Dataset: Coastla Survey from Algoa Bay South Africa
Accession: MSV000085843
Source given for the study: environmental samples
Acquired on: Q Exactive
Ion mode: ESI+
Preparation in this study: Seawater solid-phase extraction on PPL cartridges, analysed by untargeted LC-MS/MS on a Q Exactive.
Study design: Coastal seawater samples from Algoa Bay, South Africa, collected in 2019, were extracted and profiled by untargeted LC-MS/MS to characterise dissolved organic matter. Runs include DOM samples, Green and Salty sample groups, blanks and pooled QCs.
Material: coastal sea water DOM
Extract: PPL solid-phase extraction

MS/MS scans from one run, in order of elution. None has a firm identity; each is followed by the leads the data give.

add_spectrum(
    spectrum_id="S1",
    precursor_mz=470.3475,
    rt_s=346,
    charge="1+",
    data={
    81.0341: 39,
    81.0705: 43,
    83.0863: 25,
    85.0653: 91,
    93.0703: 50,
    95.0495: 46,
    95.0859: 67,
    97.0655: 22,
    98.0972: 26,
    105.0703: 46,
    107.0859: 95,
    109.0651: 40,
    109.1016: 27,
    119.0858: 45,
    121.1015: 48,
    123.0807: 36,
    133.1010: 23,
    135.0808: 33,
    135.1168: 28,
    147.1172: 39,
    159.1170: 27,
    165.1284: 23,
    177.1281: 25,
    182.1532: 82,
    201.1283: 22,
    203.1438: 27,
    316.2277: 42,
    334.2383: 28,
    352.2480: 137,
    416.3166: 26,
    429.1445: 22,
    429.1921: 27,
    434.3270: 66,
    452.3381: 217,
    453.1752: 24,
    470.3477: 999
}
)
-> Tentatively CCCCC(O)C(O)C=CC=C(CCCCC1NC(C)CCCC1CC(=O)O)CC(O)CO or a related isomer (C26H47NO6, [M+H]+). Estimated probability 0.51.
Annotated peaks: 470.3477 precursor; 452.3381 C26H46NO5+; 434.3270 C26H44NO4+; 416.3166 C26H42NO3+; 352.2480 C20H34NO4+; 203.1438 C14H19O+; 201.1283 C14H17O+; 177.1281 C12H17O+; 165.1284 C11H17O+; 147.1172 C11H15+; 135.1168 C10H15+; 123.0807 C8H11O+; 119.0858 C9H11+; 109.1016 C8H13+; 109.0651 C7H9O+; 107.0859 C8H11+; 105.0703 C8H9+; 98.0972 C6H12N+; 97.0655 C6H9O+; 95.0859 C7H11+; 95.0495 C6H7O+; 93.0703 C7H9+; 85.0653 C5H9O+; 83.0863 C6H11+; 81.0705 C6H9+; 81.0341 C5H5O+
Structure candidates for C26H47NO6 [M+H]+, most likely first: CCCCC(O)C(O)C=CC=C(CCCCC1NC(C)CCCC1CC(=O)O)CC(O)CO (0.34); something else (0.66)

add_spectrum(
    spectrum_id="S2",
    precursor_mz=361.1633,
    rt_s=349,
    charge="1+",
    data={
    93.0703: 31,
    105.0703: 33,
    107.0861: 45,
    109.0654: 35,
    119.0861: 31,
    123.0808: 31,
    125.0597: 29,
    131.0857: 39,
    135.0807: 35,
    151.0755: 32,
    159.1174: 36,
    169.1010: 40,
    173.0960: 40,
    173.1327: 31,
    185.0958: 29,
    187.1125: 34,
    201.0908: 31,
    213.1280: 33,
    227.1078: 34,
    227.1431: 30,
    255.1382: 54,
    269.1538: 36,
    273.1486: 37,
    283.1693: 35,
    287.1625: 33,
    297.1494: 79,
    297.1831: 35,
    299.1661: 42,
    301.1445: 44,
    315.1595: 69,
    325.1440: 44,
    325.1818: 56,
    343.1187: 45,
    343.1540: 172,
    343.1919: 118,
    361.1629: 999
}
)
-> Neutral losses: H2O to 343.1540, 2 H2O to 325.1440, CH2O2 to 315.1595. By mass alone: 173.1327 C13H17+, 173.0960 C12H13O+, 169.1010 C13H13+, 131.0857 C10H11+, 125.0597 C7H9O2+, 123.0808 C8H11O+, 119.0861 C9H11+, 109.0654 C7H9O+, 107.0861 C8H11+, 105.0703 C8H9+, 93.0703 C7H9+.

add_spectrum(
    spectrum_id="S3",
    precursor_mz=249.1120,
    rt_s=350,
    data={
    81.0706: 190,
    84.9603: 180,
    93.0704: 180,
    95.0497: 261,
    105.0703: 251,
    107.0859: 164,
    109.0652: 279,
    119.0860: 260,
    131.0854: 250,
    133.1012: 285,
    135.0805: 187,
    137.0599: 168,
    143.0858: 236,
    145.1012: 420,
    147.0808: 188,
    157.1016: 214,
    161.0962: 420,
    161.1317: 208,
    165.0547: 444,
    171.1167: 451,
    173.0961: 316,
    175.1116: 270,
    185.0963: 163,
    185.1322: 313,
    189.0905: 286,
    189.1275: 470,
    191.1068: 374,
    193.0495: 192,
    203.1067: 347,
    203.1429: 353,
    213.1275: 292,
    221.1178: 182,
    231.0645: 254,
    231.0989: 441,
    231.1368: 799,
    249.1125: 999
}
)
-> Composition C14H17O4+; not identified further. Estimated probability 0.99.
Annotated peaks: 249.1125 precursor; 221.1178 C13H17O3+; 203.1067 C13H15O2+; 193.0495 C10H9O4+; 191.1068 C12H15O2+; 189.0905 C12H13O2+; 185.0963 C13H13O+; 175.1116 C12H15O+; 173.0961 C12H13O+; 171.1167 C13H15+; 165.0547 C9H9O3+; 161.0962 C11H13O+; 157.1016 C12H13+; 147.0808 C10H11O+; 143.0858 C11H11+; 137.0599 C8H9O2+; 131.0854 C10H11+; 119.0860 C9H11+; 109.0652 C7H9O+; 107.0859 C8H11+; 105.0703 C8H9+; 95.0497 C6H7O+; 93.0704 C7H9+; 81.0706 C6H9+

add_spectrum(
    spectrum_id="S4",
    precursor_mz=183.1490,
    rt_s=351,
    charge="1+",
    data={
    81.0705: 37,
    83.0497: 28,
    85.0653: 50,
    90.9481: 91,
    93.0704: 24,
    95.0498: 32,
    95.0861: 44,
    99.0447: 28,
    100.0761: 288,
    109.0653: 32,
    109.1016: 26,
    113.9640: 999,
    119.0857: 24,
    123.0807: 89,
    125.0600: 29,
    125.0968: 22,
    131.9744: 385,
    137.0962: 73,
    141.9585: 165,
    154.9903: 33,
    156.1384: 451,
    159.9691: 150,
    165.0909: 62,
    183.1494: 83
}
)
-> C10H19N2O+; most likely C10H18N2O as [M+H]+. No structure assigned. Some main peaks are unassigned, so the spectrum may be mixed.

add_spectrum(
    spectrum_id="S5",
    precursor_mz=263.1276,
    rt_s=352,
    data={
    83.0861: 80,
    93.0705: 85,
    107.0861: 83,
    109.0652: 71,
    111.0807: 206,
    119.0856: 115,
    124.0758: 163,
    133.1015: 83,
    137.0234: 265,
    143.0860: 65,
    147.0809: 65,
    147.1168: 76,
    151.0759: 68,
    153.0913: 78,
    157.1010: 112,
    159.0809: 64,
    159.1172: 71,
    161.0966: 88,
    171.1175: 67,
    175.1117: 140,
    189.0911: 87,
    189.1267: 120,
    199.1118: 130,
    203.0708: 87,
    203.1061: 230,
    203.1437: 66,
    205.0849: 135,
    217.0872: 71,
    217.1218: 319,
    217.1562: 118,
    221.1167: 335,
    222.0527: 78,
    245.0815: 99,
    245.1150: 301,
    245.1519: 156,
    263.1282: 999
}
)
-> Composition C15H19O4+; not identified further. Estimated probability 1.00.
Annotated peaks: 263.1282 precursor; 217.0872 C13H13O3+; 203.0708 C12H11O3+; 199.1118 C14H15O+; 189.0911 C12H13O2+; 175.1117 C12H15O+; 171.1175 C13H15+; 161.0966 C11H13O+; 159.0809 C11H11O+; 157.1010 C12H13+; 153.0913 C9H13O2+; 151.0759 C9H11O2+; 147.1168 C11H15+; 147.0809 C10H11O+; 143.0860 C11H11+; 137.0234 C7H5O3+; 119.0856 C9H11+; 111.0807 C7H11O+; 109.0652 C7H9O+; 107.0861 C8H11+; 93.0705 C7H9+; 83.0861 C6H11+

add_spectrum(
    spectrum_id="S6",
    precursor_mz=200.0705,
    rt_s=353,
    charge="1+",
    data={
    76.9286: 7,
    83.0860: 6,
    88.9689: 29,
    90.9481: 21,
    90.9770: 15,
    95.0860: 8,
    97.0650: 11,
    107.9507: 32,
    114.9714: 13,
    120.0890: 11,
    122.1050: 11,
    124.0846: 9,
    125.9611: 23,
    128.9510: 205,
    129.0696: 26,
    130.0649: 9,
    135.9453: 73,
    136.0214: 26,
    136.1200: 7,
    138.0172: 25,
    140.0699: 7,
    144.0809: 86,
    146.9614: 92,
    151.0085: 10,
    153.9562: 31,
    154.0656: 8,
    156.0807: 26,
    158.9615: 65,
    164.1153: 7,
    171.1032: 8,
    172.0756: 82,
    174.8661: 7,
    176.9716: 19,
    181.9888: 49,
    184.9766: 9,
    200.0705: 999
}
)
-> Best ion formula, uncertain: C12H10NO2+. This spectrum alone may not be enough to confirm it.

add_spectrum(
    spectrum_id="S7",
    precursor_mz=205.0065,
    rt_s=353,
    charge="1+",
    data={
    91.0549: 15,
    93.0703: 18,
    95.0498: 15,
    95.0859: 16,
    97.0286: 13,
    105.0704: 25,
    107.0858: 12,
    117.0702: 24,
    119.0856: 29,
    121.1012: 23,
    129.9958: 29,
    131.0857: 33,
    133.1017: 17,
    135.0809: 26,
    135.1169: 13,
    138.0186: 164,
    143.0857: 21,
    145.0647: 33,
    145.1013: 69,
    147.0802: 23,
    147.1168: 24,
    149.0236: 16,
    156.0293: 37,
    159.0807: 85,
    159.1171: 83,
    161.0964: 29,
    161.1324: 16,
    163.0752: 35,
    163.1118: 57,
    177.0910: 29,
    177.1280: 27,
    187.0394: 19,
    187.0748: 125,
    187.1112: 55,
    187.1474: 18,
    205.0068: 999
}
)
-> Not annotated.

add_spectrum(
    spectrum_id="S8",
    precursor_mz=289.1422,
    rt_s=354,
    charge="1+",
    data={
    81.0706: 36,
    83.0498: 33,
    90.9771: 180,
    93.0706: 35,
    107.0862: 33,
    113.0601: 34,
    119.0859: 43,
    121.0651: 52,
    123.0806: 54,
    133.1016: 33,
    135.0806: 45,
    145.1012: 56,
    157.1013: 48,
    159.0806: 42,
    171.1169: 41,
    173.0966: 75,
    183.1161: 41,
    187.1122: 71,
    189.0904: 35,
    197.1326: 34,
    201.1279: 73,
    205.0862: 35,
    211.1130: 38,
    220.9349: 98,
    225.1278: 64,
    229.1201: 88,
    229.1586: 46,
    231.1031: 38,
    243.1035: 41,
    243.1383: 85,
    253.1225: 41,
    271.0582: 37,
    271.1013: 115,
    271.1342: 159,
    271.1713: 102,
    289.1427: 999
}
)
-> Composition C17H21O4+; not identified further. May be an in-source fragment. Estimated probability 0.94.
Annotated peaks: 289.1427 precursor; 271.1342 C17H19O3+; 253.1225 C17H17O2+; 243.1383 C16H19O2+; 225.1278 C16H17O+; 211.1130 C15H15O+; 205.0862 C12H13O3+; 201.1279 C14H17O+; 197.1326 C15H17+; 187.1122 C13H15O+; 173.0966 C12H13O+; 171.1169 C13H15+; 159.0806 C11H11O+; 157.1013 C12H13+; 123.0806 C8H11O+; 121.0651 C8H9O+; 119.0859 C9H11+; 113.0601 C6H9O2+; 107.0862 C8H11+; 93.0706 C7H9+; 83.0498 C5H7O+; 81.0706 C6H9+

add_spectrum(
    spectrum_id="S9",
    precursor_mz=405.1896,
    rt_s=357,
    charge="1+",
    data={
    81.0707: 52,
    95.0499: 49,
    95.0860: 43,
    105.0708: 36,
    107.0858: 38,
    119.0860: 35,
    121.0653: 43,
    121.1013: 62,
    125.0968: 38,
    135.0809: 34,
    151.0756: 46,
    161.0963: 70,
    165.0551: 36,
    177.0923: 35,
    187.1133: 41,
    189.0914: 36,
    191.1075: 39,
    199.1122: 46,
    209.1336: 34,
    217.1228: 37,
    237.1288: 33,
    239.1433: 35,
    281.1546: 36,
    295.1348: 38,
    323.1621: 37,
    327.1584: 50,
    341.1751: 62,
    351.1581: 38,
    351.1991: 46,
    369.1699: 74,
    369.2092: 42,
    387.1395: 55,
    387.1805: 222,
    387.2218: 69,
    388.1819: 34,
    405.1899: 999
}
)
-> Best ion formula, uncertain: C22H29O7+. This scan alone may not settle the call. Estimated probability 0.84.
Annotated peaks: 405.1899 precursor; 387.1805 C22H27O6+; 369.1699 C22H25O5+; 341.1751 C21H25O4+; 281.1546 C19H21O2+; 239.1433 C17H19O+; 237.1288 C17H17O+; 217.1228 C14H17O2+; 209.1336 C16H17+; 199.1122 C14H15O+; 191.1075 C12H15O2+; 189.0914 C12H13O2+; 177.0923 C11H13O2+; 165.0551 C9H9O3+; 161.0963 C11H13O+; 151.0756 C9H11O2+; 125.0968 C8H13O+; 121.0653 C8H9O+; 119.0860 C9H11+; 107.0858 C8H11+; 105.0708 C8H9+; 95.0860 C7H11+; 95.0499 C6H7O+; 81.0707 C6H9+

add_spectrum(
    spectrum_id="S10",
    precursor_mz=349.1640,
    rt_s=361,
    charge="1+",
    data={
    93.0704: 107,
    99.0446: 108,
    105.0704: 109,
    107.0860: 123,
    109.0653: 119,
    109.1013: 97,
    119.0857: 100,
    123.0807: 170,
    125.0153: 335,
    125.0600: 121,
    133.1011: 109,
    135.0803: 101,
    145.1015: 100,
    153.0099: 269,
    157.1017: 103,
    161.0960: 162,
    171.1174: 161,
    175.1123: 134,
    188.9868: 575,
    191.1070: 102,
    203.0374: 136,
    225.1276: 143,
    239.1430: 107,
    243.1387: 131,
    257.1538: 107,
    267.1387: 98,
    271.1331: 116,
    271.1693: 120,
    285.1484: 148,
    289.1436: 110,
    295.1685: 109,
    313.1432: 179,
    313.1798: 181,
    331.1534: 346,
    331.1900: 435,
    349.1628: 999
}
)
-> Neutral losses: H2O to 331.1534, 2 H2O to 313.1432, C2H4O2 to 289.1436, CH2O2 + H2O to 285.1484. By mass alone: 171.1174 C13H15+, 161.0960 C11H13O+, 157.1017 C12H13+, 125.0600 C7H9O2+, 123.0807 C8H11O+, 119.0857 C9H11+, 109.1013 C8H13+, 109.0653 C7H9O+, 107.0860 C8H11+, 105.0704 C8H9+, 99.0446 C5H7O2+, 93.0704 C7H9+.

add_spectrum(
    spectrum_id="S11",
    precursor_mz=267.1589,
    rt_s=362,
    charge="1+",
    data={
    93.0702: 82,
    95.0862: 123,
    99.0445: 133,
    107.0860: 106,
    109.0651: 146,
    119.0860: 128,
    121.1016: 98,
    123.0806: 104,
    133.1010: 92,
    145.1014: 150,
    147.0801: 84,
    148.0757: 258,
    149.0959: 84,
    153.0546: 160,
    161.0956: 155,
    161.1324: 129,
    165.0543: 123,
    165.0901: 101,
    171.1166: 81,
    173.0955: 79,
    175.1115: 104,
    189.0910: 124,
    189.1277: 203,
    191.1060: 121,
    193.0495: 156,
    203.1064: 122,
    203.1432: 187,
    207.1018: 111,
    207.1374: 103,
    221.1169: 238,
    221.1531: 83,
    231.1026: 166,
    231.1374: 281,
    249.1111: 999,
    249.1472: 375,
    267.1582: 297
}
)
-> Composition C15H23O4+; not identified further.

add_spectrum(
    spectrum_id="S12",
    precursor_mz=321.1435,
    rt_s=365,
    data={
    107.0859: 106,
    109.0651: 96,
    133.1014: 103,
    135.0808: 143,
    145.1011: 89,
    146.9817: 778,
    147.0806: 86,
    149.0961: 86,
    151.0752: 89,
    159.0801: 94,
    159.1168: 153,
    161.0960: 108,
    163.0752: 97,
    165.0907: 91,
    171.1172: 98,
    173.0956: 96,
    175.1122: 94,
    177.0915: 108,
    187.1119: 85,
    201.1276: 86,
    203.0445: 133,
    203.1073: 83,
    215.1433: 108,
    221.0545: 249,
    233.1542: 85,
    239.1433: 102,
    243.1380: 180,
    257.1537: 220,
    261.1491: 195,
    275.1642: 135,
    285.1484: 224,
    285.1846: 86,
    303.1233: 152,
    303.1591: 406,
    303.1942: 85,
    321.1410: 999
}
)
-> By mass alone: 161.0960 C11H13O+, 149.0961 C10H13O+, 109.0651 C7H9O+, 107.0859 C8H11+.

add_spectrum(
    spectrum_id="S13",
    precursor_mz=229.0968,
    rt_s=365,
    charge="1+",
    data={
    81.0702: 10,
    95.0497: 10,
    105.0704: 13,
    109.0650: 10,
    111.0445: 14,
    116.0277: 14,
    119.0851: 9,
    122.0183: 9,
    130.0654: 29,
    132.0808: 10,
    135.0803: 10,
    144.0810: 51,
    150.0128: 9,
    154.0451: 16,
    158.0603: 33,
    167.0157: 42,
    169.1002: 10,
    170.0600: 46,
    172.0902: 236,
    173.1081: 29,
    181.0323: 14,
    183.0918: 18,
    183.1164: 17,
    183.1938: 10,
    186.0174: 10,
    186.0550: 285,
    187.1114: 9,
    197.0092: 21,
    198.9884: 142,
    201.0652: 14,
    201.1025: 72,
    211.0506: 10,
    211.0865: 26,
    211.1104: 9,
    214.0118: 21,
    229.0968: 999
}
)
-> Best ion formula, uncertain: C13H13N2O2+. Estimated probability 0.67.
Annotated peaks: 229.0968 precursor; 211.0865 C13H11N2O+; 201.1025 C12H13N2O+; 186.0550 C11H8NO2+; 183.0918 C12H11N2+; 173.1081 C11H13N2+; 170.0600 C11H8NO+; 158.0603 C10H8NO+; 144.0810 C10H10N+; 130.0654 C9H8N+; 111.0445 C6H7O2+; 105.0704 C8H9+

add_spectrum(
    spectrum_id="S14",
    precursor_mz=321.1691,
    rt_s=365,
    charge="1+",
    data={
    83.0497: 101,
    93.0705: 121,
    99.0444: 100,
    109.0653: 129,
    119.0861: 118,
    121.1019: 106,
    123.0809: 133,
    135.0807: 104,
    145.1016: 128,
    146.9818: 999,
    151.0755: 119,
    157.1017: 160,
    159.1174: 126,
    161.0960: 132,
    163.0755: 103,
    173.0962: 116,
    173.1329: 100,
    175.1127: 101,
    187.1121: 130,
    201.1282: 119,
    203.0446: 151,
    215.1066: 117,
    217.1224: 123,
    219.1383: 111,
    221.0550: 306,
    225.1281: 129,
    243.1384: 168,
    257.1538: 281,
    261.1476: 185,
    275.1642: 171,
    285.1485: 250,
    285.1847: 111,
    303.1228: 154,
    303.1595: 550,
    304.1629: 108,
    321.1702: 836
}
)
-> C18H25O5+; most likely C18H24O5 as [M+H]+. No structure assigned. Estimated probability 0.85.
Annotated peaks: 321.1702 precursor; 303.1595 C18H23O4+; 285.1485 C18H21O3+; 275.1642 C17H23O3+; 257.1538 C17H21O2+; 243.1384 C16H19O2+; 225.1281 C16H17O+; 219.1383 C14H19O2+; 217.1224 C14H17O2+; 215.1066 C14H15O2+; 201.1282 C14H17O+; 187.1121 C13H15O+; 175.1127 C12H15O+; 173.1329 C13H17+; 173.0962 C12H13O+; 163.0755 C10H11O2+; 161.0960 C11H13O+; 157.1017 C12H13+; 151.0755 C9H11O2+; 123.0809 C8H11O+; 119.0861 C9H11+; 109.0653 C7H9O+; 99.0444 C5H7O2+; 93.0705 C7H9+; 83.0497 C5H7O+

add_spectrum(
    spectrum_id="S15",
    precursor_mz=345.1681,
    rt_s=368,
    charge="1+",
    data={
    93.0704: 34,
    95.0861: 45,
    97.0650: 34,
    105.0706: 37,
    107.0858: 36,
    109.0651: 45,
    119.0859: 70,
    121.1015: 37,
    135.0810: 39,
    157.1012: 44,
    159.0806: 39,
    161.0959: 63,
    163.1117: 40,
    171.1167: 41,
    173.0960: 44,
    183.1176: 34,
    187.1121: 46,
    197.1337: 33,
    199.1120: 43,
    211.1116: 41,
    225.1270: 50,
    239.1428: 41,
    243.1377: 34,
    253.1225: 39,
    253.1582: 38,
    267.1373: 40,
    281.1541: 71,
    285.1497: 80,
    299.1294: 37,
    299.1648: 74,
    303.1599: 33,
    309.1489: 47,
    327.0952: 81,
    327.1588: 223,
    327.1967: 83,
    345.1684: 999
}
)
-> Best ion formula, uncertain: C18H26NaO5+. This scan alone may not settle the call. Estimated probability 0.68.
Annotated peaks: 345.1684 precursor; 303.1599 C18H23O4+; 285.1497 C18H21O3+; 253.1225 C17H17O2+; 243.1377 C16H19O2+; 239.1428 C17H19O+; 225.1270 C16H17O+; 211.1116 C15H15O+; 199.1120 C14H15O+; 197.1337 C15H17+; 187.1121 C13H15O+; 183.1176 C14H15+; 173.0960 C12H13O+; 171.1167 C13H15+; 163.1117 C11H15O+; 161.0959 C11H13O+; 159.0806 C11H11O+; 157.1012 C12H13+; 119.0859 C9H11+; 109.0651 C7H9O+; 107.0858 C8H11+; 105.0706 C8H9+; 97.0650 C6H9O+; 95.0861 C7H11+; 93.0704 C7H9+
